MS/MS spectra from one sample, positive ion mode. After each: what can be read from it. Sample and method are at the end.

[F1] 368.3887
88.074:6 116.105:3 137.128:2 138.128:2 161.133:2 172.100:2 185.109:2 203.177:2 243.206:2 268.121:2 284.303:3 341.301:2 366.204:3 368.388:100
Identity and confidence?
Tentative composition C24H50NO+. RT = 9.1 min

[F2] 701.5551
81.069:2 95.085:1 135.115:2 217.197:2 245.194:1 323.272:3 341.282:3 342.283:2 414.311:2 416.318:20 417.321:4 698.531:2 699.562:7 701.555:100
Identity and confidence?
Low-mass fragments fit 95.085 C7H11+, 81.069 C6H9+. RT = 9.2 min

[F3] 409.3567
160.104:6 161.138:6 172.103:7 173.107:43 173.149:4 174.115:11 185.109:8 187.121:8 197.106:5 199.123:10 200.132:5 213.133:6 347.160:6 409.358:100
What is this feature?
Low-mass fragments fit 161.138 C6H17N4O+. RT = 9.4 min

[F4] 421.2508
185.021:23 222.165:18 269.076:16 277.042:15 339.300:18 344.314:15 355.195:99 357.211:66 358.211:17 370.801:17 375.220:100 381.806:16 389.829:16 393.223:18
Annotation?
Not annotated. RT = 10.6 min

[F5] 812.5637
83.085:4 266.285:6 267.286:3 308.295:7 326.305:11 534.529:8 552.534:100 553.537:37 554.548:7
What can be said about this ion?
Ion C41H83NO12P+, likely [M+H]+ of C41H82NO12P; structure open. (p = 0.80). RT = 11.6 min.
Fragment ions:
  552.534 C35H70NO3+
  554.548 C35H72NO3+

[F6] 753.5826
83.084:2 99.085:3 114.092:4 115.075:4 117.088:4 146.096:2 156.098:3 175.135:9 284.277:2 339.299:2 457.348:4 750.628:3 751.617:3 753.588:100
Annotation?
Low-mass fragments fit 146.096 C10H12N+, 115.075 C6H11O2+, 83.084 C6H11+. RT = 11.9 min

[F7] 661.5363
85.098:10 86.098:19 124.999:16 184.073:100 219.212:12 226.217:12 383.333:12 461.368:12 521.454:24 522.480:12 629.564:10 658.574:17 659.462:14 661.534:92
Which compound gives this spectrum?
Unknown. RT = 12.0 min

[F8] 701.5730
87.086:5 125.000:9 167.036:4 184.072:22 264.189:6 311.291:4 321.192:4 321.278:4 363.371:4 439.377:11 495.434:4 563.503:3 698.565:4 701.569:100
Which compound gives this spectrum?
No confident match or formula. RT = 12.0 min

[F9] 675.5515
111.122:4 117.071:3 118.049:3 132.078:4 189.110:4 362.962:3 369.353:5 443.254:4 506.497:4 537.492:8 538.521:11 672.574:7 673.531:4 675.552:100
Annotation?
Low-mass fragments fit 118.049 C4H8NO3+. RT = 12.1 min

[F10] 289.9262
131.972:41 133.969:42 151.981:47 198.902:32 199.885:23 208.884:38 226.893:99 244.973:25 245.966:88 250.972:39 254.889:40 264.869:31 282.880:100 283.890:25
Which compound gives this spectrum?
Likely inorganic or metal-containing ion. (p = 0.65). RT = 12.8 min

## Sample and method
Organism: Homo sapiens
Instrument: maXis
Run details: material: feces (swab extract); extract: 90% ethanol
Dataset: AMG 500 09202016
